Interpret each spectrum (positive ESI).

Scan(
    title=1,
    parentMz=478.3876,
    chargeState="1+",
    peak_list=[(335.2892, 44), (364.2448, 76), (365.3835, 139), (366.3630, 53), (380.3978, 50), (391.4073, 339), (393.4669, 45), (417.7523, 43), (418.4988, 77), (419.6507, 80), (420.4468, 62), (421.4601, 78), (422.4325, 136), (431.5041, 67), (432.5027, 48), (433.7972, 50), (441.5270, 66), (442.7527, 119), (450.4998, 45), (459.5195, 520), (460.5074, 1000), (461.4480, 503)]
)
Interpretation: Ion formula probably C29H52NO4+. This scan alone may not settle the call. Much of the strong signal is not assigned to this ion. RT = 2049 s

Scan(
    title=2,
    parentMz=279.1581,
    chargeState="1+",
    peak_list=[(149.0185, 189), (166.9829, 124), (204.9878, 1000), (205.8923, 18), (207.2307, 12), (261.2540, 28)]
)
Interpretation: Ion formula probably C16H23O4+. This scan alone may not settle the call. Much of the strong signal is not assigned to this ion. RT = 2051 s

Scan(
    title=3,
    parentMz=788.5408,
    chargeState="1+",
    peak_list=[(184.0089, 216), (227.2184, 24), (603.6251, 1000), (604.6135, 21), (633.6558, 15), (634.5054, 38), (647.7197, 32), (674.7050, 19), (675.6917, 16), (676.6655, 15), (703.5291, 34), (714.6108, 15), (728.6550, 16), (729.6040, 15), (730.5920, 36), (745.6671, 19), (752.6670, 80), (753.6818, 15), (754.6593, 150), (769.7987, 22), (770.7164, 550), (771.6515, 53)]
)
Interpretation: Ion formula probably C42H79NO10P+. Much of the strong signal is not assigned to this ion. RT = 2041 s

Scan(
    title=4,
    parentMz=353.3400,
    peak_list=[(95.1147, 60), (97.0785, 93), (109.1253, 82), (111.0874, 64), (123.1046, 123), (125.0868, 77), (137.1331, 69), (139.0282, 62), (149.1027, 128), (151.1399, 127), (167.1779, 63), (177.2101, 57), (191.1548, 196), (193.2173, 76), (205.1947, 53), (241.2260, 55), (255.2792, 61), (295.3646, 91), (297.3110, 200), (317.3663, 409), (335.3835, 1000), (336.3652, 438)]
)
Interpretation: Ion formula C23H45O2+; adduct and structure open. This scan alone may not settle the call. Much of the strong signal is not assigned to this ion. RT = 2034 s

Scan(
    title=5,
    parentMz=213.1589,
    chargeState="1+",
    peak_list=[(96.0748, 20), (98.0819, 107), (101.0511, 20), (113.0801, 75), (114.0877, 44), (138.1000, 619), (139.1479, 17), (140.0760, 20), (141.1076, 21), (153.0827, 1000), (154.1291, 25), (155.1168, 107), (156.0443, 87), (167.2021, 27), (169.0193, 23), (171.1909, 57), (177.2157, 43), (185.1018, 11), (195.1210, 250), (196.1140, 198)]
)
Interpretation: Ion formula C11H21N2O2+; adduct and structure open. This scan alone may not settle the call. Much of the strong signal is not assigned to this ion. RT = 2028 s

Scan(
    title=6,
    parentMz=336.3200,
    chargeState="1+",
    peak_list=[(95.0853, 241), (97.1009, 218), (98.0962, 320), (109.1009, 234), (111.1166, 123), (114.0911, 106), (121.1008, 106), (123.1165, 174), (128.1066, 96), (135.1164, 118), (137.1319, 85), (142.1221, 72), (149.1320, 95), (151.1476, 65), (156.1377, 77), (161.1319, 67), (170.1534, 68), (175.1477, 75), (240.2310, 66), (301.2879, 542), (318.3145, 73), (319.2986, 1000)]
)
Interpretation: Low-mass fragments fit 135.1164 C10H15+, 123.1165 C9H15+, 121.1008 C9H13+, 111.1166 C8H15+, 109.1009 C8H13+, 98.0962 C6H12N+, 97.1009 C7H13+, 95.0853 C7H11+. No confident formula. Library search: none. RT = 2023 s

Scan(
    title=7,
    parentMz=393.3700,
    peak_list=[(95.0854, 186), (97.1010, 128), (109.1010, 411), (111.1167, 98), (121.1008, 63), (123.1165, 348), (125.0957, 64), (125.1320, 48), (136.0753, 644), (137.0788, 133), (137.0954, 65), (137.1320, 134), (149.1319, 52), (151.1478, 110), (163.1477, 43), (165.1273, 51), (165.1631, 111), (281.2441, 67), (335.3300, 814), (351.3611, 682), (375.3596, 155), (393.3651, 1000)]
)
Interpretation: Mass differences fit H2O to 375.3596, C2H2O to 351.3611. Low-mass fragments fit 165.1631 C12H21+, 163.1477 C12H19+, 151.1478 C11H19+, 149.1319 C11H17+, 137.1320 C10H17+, 125.1320 C9H17+, 123.1165 C9H15+, 121.1008 C9H13+, 111.1167 C8H15+, 109.1010 C8H13+, 97.1010 C7H13+, 95.0854 C7H11+. No confident formula. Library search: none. RT = 2034 s

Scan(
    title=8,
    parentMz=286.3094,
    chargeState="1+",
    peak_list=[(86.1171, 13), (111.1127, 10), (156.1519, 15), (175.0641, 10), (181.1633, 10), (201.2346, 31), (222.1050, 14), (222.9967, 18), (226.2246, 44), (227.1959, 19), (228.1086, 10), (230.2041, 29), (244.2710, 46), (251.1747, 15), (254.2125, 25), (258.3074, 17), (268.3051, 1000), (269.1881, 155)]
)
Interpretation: Ion formula probably C18H40NO+. Much of the strong signal is not assigned to this ion. RT = 2048 s

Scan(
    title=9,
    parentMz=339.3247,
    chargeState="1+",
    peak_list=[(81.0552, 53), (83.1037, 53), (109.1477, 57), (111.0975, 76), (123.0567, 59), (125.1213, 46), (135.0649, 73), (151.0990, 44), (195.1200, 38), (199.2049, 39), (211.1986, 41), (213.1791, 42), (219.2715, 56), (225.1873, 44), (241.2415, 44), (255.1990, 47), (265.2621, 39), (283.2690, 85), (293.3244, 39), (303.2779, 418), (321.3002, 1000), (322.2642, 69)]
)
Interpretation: Ion formula probably C22H43O2+. Much of the strong signal is not assigned to this ion. RT = 2023 s

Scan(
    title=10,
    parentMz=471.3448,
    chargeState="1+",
    peak_list=[(95.0853, 231, "C7H11+"), (107.0853, 119, "C8H11+"), (109.1009, 493, "C8H13+"), (121.1008, 172, "C9H13+"), (123.1164, 373, "C9H15+"), (135.0800, 141, "C9H11O+"), (135.1163, 134, "C10H15+"), (139.0750, 215, "C8H11O2+"), (151.1477, 239, "C11H19+"), (153.0904, 225, "C9H13O2+"), (163.1475, 472, "C12H19+"), (165.1631, 793, "C12H21+"), (181.1579, 163, "C12H21O+"), (187.1475, 147, "C14H19+"), (191.1423, 226, "C13H19O+"), (205.1578, 464, "C14H21O+"), (207.1372, 237, "C13H19O2+"), (209.1527, 1000, "C13H21O2+"), (233.1527, 530, "C15H21O2+"), (247.1685, 145, "C16H23O2+"), (251.1631, 472, "C15H23O3+"), (345.2045, 233, "C21H29O4+")]
)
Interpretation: Likely formula C30H46O4 ([M+H]+, ion C30H47O4+). RT = 2020 s

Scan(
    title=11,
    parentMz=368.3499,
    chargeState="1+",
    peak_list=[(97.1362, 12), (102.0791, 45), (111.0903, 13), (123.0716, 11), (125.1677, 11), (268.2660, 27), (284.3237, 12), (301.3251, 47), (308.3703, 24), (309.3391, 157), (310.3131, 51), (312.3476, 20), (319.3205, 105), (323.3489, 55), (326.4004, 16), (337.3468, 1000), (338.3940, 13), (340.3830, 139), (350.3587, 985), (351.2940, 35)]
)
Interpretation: Ion formula probably C23H46NO2+. RT = 2029 s

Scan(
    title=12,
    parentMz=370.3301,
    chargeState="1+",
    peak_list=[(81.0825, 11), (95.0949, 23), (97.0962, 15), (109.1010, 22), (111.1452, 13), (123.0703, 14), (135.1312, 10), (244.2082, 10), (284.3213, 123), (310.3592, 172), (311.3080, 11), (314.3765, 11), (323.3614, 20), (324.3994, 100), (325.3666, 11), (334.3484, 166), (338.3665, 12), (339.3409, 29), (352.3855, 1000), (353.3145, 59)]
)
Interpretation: Ion formula probably C22H44NO3+. Much of the strong signal is not assigned to this ion. RT = 2039 s

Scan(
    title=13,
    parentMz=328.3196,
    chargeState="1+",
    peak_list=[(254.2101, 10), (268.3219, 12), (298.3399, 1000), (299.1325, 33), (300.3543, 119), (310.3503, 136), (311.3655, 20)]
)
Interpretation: Ion formula C20H42NO2+; adduct and structure open. Much of the strong signal is not assigned to this ion. RT = 2030 s

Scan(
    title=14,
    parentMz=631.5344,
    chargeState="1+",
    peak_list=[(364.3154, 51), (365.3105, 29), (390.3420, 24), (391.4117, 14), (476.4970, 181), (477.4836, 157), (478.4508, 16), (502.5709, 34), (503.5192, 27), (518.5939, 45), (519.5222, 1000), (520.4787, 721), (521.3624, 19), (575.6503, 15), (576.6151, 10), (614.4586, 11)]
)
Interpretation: Reads as inorganic or metal-containing ion. This scan alone may not settle the call. RT = 2046 s

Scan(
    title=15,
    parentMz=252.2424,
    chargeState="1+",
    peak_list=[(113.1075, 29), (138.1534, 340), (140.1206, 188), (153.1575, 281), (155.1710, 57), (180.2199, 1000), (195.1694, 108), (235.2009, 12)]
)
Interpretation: Ion formula C15H30N3+; adduct and structure open. This scan alone may not settle the call. Much of the strong signal is not assigned to this ion. RT = 2047 s

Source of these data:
Source: Homo sapiens
Acquired on: LTQ Orbitrap Velos
Sample: material: primary human airway epithelial cells; method: lipidomics LC-MS/MS positive mode, HSS T3 column, LTQ Orbitrap Velos; treatment: mock infection; time: 36 h
Project: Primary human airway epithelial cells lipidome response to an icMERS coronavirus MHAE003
